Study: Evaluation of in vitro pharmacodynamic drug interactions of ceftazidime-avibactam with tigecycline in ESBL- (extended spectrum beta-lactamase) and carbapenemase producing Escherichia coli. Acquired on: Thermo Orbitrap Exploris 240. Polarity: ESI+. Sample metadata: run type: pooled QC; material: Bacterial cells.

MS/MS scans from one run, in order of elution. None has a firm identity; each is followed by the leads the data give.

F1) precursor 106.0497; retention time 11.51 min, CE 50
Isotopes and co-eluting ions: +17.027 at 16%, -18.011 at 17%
42.0338 0.123 "C2H4N+ (loss of CH2O2 + H2O)"; 60.0443 1.000 "C2H6NO+ (loss of CH2O2)"; 84.0818 0.041; 88.0389 0.067 "C3H6NO2+ (loss of H2O)"
What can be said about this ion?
[M+H]+ of C3H7NO3, probably SERINE, NC(CO)C(=O)O. Likely class: Carboxylic acids and derivatives. (p = 0.72).
Ranked candidates for C3H7NO3 [M+H]+: SERINE, NC(CO)C(=O)O: 0.72 | other: 0.28

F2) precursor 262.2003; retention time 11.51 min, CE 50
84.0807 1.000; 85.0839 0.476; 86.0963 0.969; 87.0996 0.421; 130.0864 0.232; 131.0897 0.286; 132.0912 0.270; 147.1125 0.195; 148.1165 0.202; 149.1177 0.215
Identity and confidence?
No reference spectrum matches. No formula scored well. Fragments with one fitting formula: 130.0864 C6H12NO2+, 86.0963 C5H12N+, 84.0807 C5H10N+. Possible markers: 86.0963 (leucine or isoleucine immonium), 84.0807 (lysine or pipecolate immonium). The spectrum may be mixed.

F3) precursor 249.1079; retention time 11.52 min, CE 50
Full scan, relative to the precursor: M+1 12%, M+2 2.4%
56.0494 0.295 "C3H6N+"; 57.0334 0.050 "C3H5O+"; 58.0651 0.061 "C3H8N+"; 70.0650 0.082 "C4H8N+"; 74.0599 1.000 "C3H8NO+"; 84.0442 0.390 "C4H6NO+"; 102.0548 0.108 "C4H8NO2+"; 130.0496 0.178 "C5H8NO3+"; 148.0604 0.276 "C5H10NO4+"
What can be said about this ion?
Likely Thr-Glu, CC(O)C(N)C(=O)NC(CCC(=O)O)C(=O)O or a close isomer (C9H16N2O6, [M+H]+). Likely class: Carboxylic acids and derivatives. (p = 0.72).
Ranked candidates for C9H16N2O6 [M+H]+: Thr-Glu, CC(O)C(N)C(=O)NC(CCC(=O)O)C(=O)O: 0.72 | other: 0.28

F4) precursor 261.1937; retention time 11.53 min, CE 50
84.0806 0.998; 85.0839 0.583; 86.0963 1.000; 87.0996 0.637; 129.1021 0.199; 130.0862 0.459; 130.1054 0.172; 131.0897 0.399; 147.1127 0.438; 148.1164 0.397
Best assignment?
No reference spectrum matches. No formula scored well. Fragments with one fitting formula: 147.1127 C6H15N2O2+, 130.0862 C6H12NO2+, 129.1021 C6H13N2O+, 86.0963 C5H12N+, 84.0806 C5H10N+. Possible markers: 86.0963 (leucine or isoleucine immonium), 84.0806 (lysine or pipecolate immonium). The spectrum may be mixed.

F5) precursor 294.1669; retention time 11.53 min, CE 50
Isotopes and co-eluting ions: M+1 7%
83.0604 0.239 "C4H7N2+"; 84.0807 1.000 "C5H10N+"; 110.0709 0.600 "C5H8N3+"; 179.0932 0.159 "C8H11N4O+"; 190.0979 0.155 "C10H12N3O+"; 207.1240 0.174 "C10H15N4O+ (loss of C2H5N3O)"; 234.1355 0.199 "C11H16N5O+ (loss of CH4N2O)"; 235.1187 0.876 "C11H15N4O2+ (loss of CH5N3)"; 277.1397 0.273 "C12H17N6O2+ (loss of NH3)"; 294.1675 0.263 "precursor"
What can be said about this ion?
Ion formula probably C12H20N7O2+. (p = 0.62)

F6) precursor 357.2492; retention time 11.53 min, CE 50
70.0650 1.000 "C4H8N+"; 72.0808 0.248 "C4H10N+"; 84.0806 0.737 "C5H10N+"; 110.0713 0.152 "C5H8N3+"; 111.0748 0.119; 124.0758 0.116 "C7H10NO+"; 142.0862 0.153 "C7H12NO2+"; 156.0770 0.116 "C6H10N3O2+"; 229.1549 0.155 "C11H21N2O3+"; 357.2488 0.440 "precursor"
Identity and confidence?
Ion C17H33N4O4+, likely [M+H]+ of C17H32N4O4; structure open. (p = 0.74)

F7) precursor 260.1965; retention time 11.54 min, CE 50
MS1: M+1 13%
69.0697 0.163 "C5H9+"; 84.0807 0.925 "C5H10N+"; 86.0963 1.000 "C5H12N+"; 129.1022 0.266 "C6H13N2O+"; 130.0862 0.550 "C6H12NO2+"; 147.1127 0.542 "C6H15N2O2+"; 260.1966 0.050 "precursor"
What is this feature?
[M+H]+ of C12H25N3O3; a weak lead is H-Lys-Leu-OH, CC(C)CC(NC(=O)C(N)CCCCN)C(=O)O or something close to it. Likely class: Carboxylic acids and derivatives. (p = 0.55).
Ranked candidates for C12H25N3O3 [M+H]+: H-Lys-Leu-OH, CC(C)CC(NC(=O)C(N)CCCCN)C(=O)O: 0.55 | Lysyl-Isoleucine, CCC(C)C(NC(=O)C(N)CCCCN)C(=O)O: 0.04 | other: 0.41

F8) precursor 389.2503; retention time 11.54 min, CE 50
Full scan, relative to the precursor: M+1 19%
70.0649 1.000 "C4H8N+"; 72.0809 0.217 "C4H10N+"; 74.0600 0.418 "C3H8NO+"; 84.0806 0.598 "C5H10N+"; 86.0964 0.827 "C5H12N+"; 115.0866 0.186 "C5H11N2O+"; 175.1187 0.498 "C6H15N4O2+"; 274.1888 0.189; 276.1670 0.430 "C10H22N5O4+"; 389.2530 0.384 "precursor"
Which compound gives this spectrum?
[M+H]+ of C16H32N6O5; a weak lead is Ile-Thr-Arg, CCC(C)C(N)C(=O)NC(C(=O)NC(CCCN=C(N)N)C(=O)O)C(C)O or something close to it. Likely class: Polypeptides. (p = 0.52).
Ranked candidates for C16H32N6O5 [M+H]+: Ile-Thr-Arg, CCC(C)C(N)C(=O)NC(C(=O)NC(CCCN=C(N)N)C(=O)O)C(C)O: 0.33 | leucylthreonylarginine, CC(C)CC(N)C(=O)NC(C(=O)NC(CCCN=C(N)N)C(=O)O)C(C)O: 0.03 | other: 0.64

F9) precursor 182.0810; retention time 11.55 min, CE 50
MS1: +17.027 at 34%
49.9843 0.323; 91.0543 1.000 "C7H7+ (loss of C2H5NO3)"; 119.0493 0.583 "C8H7O+ (loss of CH5NO2)"; 123.0440 0.903 "C7H7O2+ (loss of C2H5NO)"; 136.0760 0.870 "C8H10NO+ (loss of CH2O2)"
Annotation?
[M+H]+ of C9H11NO3; a weak lead is Tyrosine, NC(Cc1ccc(O)cc1)C(=O)O or something close to it. Likely class: Carboxylic acids and derivatives. (p = 0.53).
Ranked candidates for C9H11NO3 [M+H]+: Tyrosine, NC(Cc1ccc(O)cc1)C(=O)O: 0.42 | 3-Hydroxyphenylalanine, NC(Cc1cccc(O)c1)C(=O)O: 0.07 | o-Tyrosine, NC(Cc1ccccc1O)C(=O)O: 0.04 | other: 0.47

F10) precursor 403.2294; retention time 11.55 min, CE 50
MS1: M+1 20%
60.0557 0.097; 70.0651 1.000 "C4H8N+"; 71.0492 0.099 "C4H7O+"; 86.0964 0.179 "C5H12N+"; 112.0866 0.201 "C5H10N3+"; 183.1496 0.066 "C10H19N2O+"; 225.1710 0.142 "C11H21N4O+"; 242.1972 0.071 "C11H24N5O+"; 386.2010 0.076; 403.2303 0.131 "precursor"
Best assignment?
[M+H]+ of C16H30N6O6; a weak lead is Arg-Ile-Asp, CCC(C)C(NC(=O)C(N)CCCN=C(N)N)C(=O)NC(CC(=O)O)C(=O)O or something close to it. Likely class: Polypeptides. (p = 0.52).
Ranked candidates for C16H30N6O6 [M+H]+: Arg-Ile-Asp, CCC(C)C(NC(=O)C(N)CCCN=C(N)N)C(=O)NC(CC(=O)O)C(=O)O: 0.27 | Arg-Leu-Asp, CC(C)CC(NC(=O)C(N)CCCN=C(N)N)C(=O)NC(CC(=O)O)C(=O)O: 0.06 | other: 0.67

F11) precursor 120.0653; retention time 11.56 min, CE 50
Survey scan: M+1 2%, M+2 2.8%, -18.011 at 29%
56.0494 0.711 "C3H6N+ (loss of CH2O2 + H2O)"; 57.0334 0.045 "C3H5O+ (loss of CH5NO2)"; 74.0599 0.785 "C3H8NO+ (loss of CH2O2)"; 77.0385 0.066; 84.0441 0.047 "C4H6NO+ (loss of 2 H2O)"; 91.0542 0.095; 93.0699 0.167; 102.0548 0.168 "C4H8NO2+ (loss of H2O)"; 103.0541 1.000
What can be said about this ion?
Ion C4H10NO3+, likely [M+H]+ of C4H9NO3; structure open. Likely class: Carboxylic acids and derivatives. (p = 0.97).
Ranked candidates for C4H9NO3 [M+H]+: threonine, CC(O)C(N)C(=O)O: 0.30 | O=C(O)CNCCO: 0.07 | other: 0.63

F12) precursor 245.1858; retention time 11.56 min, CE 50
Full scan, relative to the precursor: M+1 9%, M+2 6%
69.0698 0.058 "C5H9+"; 70.0650 0.402 "C4H8N+"; 86.0963 1.000 "C5H12N+"
What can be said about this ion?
[M+H]+ of C12H24N2O3; a weak lead is H-Leu-Ile-OH, CCC(C)C(NC(=O)C(N)CC(C)C)C(=O)O or something close to it. Likely class: Carboxylic acids and derivatives. (p = 0.58)

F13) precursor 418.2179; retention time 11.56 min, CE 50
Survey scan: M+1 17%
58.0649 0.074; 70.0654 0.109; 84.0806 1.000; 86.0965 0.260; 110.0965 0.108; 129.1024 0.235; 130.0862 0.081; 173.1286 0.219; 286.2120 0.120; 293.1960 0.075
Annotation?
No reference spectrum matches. Ranked ion formulas (unconfirmed): C18H32N3O8+ 0.89. If right, neutral C18H31N3O8, [M+H]+. If C18H32N3O8+: fragment formulas: 293.1960 C14H29O6+, 286.2120 C14H28N3O3+, 173.1286 C8H17N2O2+, 130.0862 C6H12NO2+, 129.1024 C6H13N2O+, 110.0965 C7H12N+, 86.0965 C5H12N+, 84.0806 C5H10N+, 70.0654 C4H8N+, 58.0649 C3H8N+.

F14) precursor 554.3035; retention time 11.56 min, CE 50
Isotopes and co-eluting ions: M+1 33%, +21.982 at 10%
70.0650 1.000 "C4H8N+"; 127.0865 0.312 "C6H11N2O+"; 140.0815 0.044 "C6H10N3O+"; 155.0819 0.149 "C7H11N2O2+"; 158.0916 0.040 "C6H12N3O2+"; 255.1453 0.077 "C11H19N4O3+"; 312.1684 0.044; 537.2789 0.066 "C23H37N8O7+ (loss of NH3)"; 554.3038 0.294 "precursor"
Which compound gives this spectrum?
[M+H]+ of C23H39N9O7; a weak lead is CC(NC(=O)C1CCCN1C(=O)CN)C(=O)NCC(=O)N1CCCC1C(=O)NC(CCCN=C(N)N)C(=O)O or something close to it. Likely class: Polypeptides. (p = 0.50).
Ranked candidates for C23H39N9O7 [M+H]+: CC(NC(=O)C1CCCN1C(=O)CN)C(=O)NCC(=O)N1CCCC1C(=O)NC(CCCN=C(N)N)C(=O)O: 0.33 | other: 0.67

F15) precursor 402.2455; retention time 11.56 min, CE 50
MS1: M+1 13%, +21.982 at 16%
70.0650 1.000 "C4H8N+"; 75.0552 0.234 "C2H7N2O+"; 84.0808 0.230 "C5H10N+"; 86.0963 0.752 "C5H12N+"; 88.0034 0.148 "C2H2NO3+"; 112.0869 0.206 "C5H10N3+"; 115.0866 0.269 "C5H11N2O+"; 197.1028 0.332 "C8H13N4O2+"; 215.1147 0.163; 402.2476 0.341 "precursor"
Best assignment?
Ion C16H32N7O5+, likely [M+H]+ of C16H31N7O5; structure open. (p = 0.88)

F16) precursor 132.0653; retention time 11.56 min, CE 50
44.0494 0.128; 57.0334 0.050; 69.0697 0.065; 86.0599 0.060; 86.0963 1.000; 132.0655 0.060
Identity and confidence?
The ion is C5H10NO3+. Much of the strong signal is not assigned to this ion. The spectrum may be mixed.

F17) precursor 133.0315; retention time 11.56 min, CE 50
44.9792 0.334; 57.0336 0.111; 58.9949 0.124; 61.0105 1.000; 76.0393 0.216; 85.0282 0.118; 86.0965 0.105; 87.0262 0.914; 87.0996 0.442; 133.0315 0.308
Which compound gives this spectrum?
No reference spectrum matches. No formula scored well. Mass differences fit CH2O2 to 87.0262. Fragments with one fitting formula: 85.0282 C4H5O2+, 57.0336 C3H5O+. The spectrum may be mixed.

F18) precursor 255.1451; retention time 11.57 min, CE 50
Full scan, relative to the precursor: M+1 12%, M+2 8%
55.0543 0.062 "C4H7+"; 72.0807 0.300 "C4H10N+"; 83.0604 0.046 "C4H7N2+"; 95.0602 0.061 "C5H7N2+"; 110.0712 1.000 "C5H8N3+"; 156.0766 0.844 "C6H10N3O2+ (loss of C5H9NO)"; 166.0615 0.045 "C7H8N3O2+ (loss of C4H11NO)"
Best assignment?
Likely valylhistidine, CC(C)C(N)C(=O)NC(Cc1cnc[nH]1)C(=O)O or a close isomer (C11H18N4O3, [M+H]+). (p = 0.73).
Ranked candidates for C11H18N4O3 [M+H]+: valylhistidine, CC(C)C(N)C(=O)NC(Cc1cnc[nH]1)C(=O)O: 0.73 | other: 0.27

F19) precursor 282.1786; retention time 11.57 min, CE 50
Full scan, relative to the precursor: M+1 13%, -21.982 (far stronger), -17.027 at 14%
93.0297 0.226; 151.0849 0.586 "C6H12N2NaO+"; 154.0835 0.314 "C6H13NNaO2+"; 169.0946 1.000 "C6H14N2NaO2+"; 228.8667 0.226; 282.1796 0.920 "precursor"
Which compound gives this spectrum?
Ion formula probably C12H25N3NaO3+. (p = 0.71)

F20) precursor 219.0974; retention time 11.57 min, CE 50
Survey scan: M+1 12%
56.0494 0.198 "C3H6N+"; 60.0444 0.524 "C2H6NO+"; 72.0807 0.439 "C4H10N+"; 74.0599 1.000 "C3H8NO+"; 84.0443 0.667 "C4H6NO+"; 86.0965 0.570 "C5H12N+"; 102.0549 0.395 "C4H8NO2+"; 130.0490 0.236 "C5H8NO3+ (loss of C3H7NO2)"; 132.1017 0.176 "C6H14NO2+ (loss of C2HNO3)"; 148.0603 0.612 "C5H10NO4+ (loss of C3H5NO)"
What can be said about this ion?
[M+H]+ of C8H14N2O5; a weak lead is Alanine glutamate, CC(N)C(=O)NC(CCC(=O)O)C(=O)O or something close to it. Likely class: Carboxylic acids and derivatives. (p = 0.67).
Ranked candidates for C8H14N2O5 [M+H]+: Alanine glutamate, CC(N)C(=O)NC(CCC(=O)O)C(=O)O: 0.67 | other: 0.33

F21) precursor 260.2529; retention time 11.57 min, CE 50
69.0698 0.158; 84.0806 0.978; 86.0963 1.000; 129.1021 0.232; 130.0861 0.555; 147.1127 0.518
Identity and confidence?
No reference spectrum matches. No formula scored well. The spectrum may be mixed.

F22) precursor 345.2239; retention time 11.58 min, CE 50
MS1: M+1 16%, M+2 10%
70.0650 1.000 "C4H8N+"; 72.0807 0.170 "C4H10N+"; 75.0550 0.157 "C2H7N2O+"; 86.0963 0.283 "C5H12N+"; 112.0867 0.191 "C5H10N3+"; 115.0865 0.203 "C5H11N2O+"; 140.0817 0.178 "C6H10N3O+"; 197.1032 0.232 "C8H13N4O2+"; 232.1403 0.995 "C8H18N5O3+"; 345.2236 0.232 "precursor"
Which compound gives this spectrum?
[M+H]+ of C14H28N6O4; a weak lead is Gly-Arg-Ile, CCC(C)C(NC(=O)C(CCCN=C(N)N)NC(=O)CN)C(=O)O or something close to it. Likely class: Polypeptides. (p = 0.51)

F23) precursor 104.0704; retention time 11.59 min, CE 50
56.0494 1.000 "C3H6N+ (loss of CH4O2)"; 57.0336 0.066 "C3H5O+ (loss of CH5NO)"; 58.0651 0.086 "C3H8N+ (loss of CH2O2)"; 61.0105 0.475; 74.0600 0.041 "C3H8NO+ (loss of CH2O)"; 87.0441 0.073 "C4H7O2+ (loss of NH3)"; 104.0707 0.078 "precursor"
What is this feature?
Ion C4H10NO2+, likely [M+H]+ of C4H9NO2; structure open. (p = 0.86).
Ranked candidates for C4H9NO2 [M+H]+: (3-aminooxetan-3-yl)methanol, NC1(CO)COC1: 0.11 | other: 0.89

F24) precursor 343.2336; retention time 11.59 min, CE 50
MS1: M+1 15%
70.0649 0.394 "C4H8N+"; 72.0805 0.195 "C4H10N+"; 84.0807 1.000 "C5H10N+"; 101.1073 0.060 "C5H13N2+"; 116.0706 0.151 "C5H10NO2+"; 128.1152 0.046; 129.1021 0.905 "C6H13N2O+"; 178.9898 0.046; 183.1494 0.093 "C10H19N2O+"; 215.1373 0.050
Which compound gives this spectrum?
[M+H]+ of C16H30N4O4; a weak lead is Lys-Val-Pro, CC(C)C(NC(=O)C(N)CCCCN)C(=O)N1CCCC1C(=O)O or something close to it. Likely class: Carboxylic acids and derivatives. (p = 0.50).
Ranked candidates for C16H30N4O4 [M+H]+: Lys-Val-Pro, CC(C)C(NC(=O)C(N)CCCCN)C(=O)N1CCCC1C(=O)O: 0.38 | Val-Lys-Pro, CC(C)C(N)C(=O)NC(CCCCN)C(=O)N1CCCC1C(=O)O: 0.03 | other: 0.59

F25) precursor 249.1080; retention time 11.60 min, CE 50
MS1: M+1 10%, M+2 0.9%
56.0494 0.284 "C3H6N+"; 57.0334 0.043 "C3H5O+"; 58.0650 0.059 "C3H8N+"; 74.0599 1.000 "C3H8NO+"; 84.0443 0.354 "C4H6NO+"; 102.0548 0.116 "C4H8NO2+"; 130.0497 0.165 "C5H8NO3+"; 148.0603 0.309 "C5H10NO4+"; 170.0447 0.048 "C7H8NO4+ (loss of C2H9NO2)"
What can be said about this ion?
Likely Thr-Glu, CC(O)C(N)C(=O)NC(CCC(=O)O)C(=O)O or a close isomer (C9H16N2O6, [M+H]+). Likely class: Carboxylic acids and derivatives. (p = 0.72).
Ranked candidates for C9H16N2O6 [M+H]+: Thr-Glu, CC(O)C(N)C(=O)NC(CCC(=O)O)C(=O)O: 0.72 | other: 0.28

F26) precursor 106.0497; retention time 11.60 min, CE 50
42.0338 0.114 "C2H4N+ (loss of CH2O2 + H2O)"; 60.0443 1.000 "C2H6NO+ (loss of CH2O2)"; 63.0064 0.044; 65.0957 0.054; 73.9499 0.042; 88.0392 0.073 "C3H6NO2+ (loss of H2O)"
Which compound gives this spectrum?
[M+H]+ of C3H7NO3, probably SERINE, NC(CO)C(=O)O. Likely class: Carboxylic acids and derivatives. (p = 0.72).
Ranked candidates for C3H7NO3 [M+H]+: SERINE, NC(CO)C(=O)O: 0.72 | other: 0.28

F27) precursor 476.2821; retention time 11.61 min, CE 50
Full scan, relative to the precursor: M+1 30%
70.0651 0.856 "C4H8N+"; 84.0805 0.345 "C5H10N+"; 86.0965 1.000 "C5H12N+"; 173.1287 0.339 "C8H17N2O2+"; 175.1186 0.357 "C6H15N4O2+"; 196.9357 0.234; 324.3369 0.251; 439.2499 0.241; 476.2813 0.399 "precursor"
Annotation?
Ion C19H38N7O7+, likely [M+H]+ of C19H37N7O7; structure open. (p = 0.78)

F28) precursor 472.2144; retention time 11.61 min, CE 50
60.0554 0.047; 70.0650 1.000 "C4H8N+"; 72.0807 0.061 "C4H10N+"; 84.0442 0.074 "C4H6NO+"; 84.0807 0.116 "C5H10N+"; 112.0868 0.103 "C5H10N3+"; 115.0863 0.059 "C5H11N2O+"; 211.1551 0.121 "C10H19N4O+"; 227.1042 0.050 "C11H11N6+"; 472.2155 0.081 "precursor"
What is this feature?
Ion C18H30N7O8+, likely [M+H]+ of C18H29N7O8; structure open. Likely class: Polypeptides. This scan alone may not settle the call. (p = 0.92) The spectrum may be mixed.
Ranked candidates for C18H29N7O8 [M+H]+: N=C(N)NCCCC(NC(=O)C1CCC(=O)N1)C(=O)NCC(=O)NC(CCC(=O)O)C(=O)O (in silico): 0.14 | other: 0.86

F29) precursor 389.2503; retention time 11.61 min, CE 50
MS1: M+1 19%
70.0650 0.855 "C4H8N+"; 74.0600 0.259 "C3H8NO+"; 84.0806 0.792 "C5H10N+"; 86.0963 1.000 "C5H12N+"; 116.0703 0.244 "C5H10NO2+"; 129.1022 0.288 "C6H13N2O+"; 158.0921 0.220 "C6H12N3O2+"; 175.1188 0.592 "C6H15N4O2+"; 259.1404 0.188 "C10H19N4O4+"; 389.2507 0.377 "precursor"
Best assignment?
[M+H]+ of C16H32N6O5; a weak lead is Ile-Thr-Arg, CCC(C)C(N)C(=O)NC(C(=O)NC(CCCN=C(N)N)C(=O)O)C(C)O or something close to it. (p = 0.52).
Ranked candidates for C16H32N6O5 [M+H]+: Ile-Thr-Arg, CCC(C)C(N)C(=O)NC(C(=O)NC(CCCN=C(N)N)C(=O)O)C(C)O: 0.33 | leucylthreonylarginine, CC(C)CC(N)C(=O)NC(C(=O)NC(CCCN=C(N)N)C(=O)O)C(C)O: 0.03 | other: 0.64

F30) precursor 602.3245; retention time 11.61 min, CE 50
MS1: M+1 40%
68.0493 0.213 "C4H6N+"; 70.0650 0.779 "C4H8N+"; 86.0599 1.000 "C4H8NO+"; 86.0963 0.531 "C5H12N+"; 112.0872 0.143 "C5H10N3+"; 143.0818 0.282 "C6H11N2O2+"; 158.0926 0.152 "C6H12N3O2+"; 171.0764 0.268 "C7H11N2O3+"; 415.1943 0.364; 602.3260 0.782 "precursor"
Identity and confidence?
Ion C24H44N9O9+, likely [M+H]+ of C24H43N9O9; structure open. (p = 0.85)
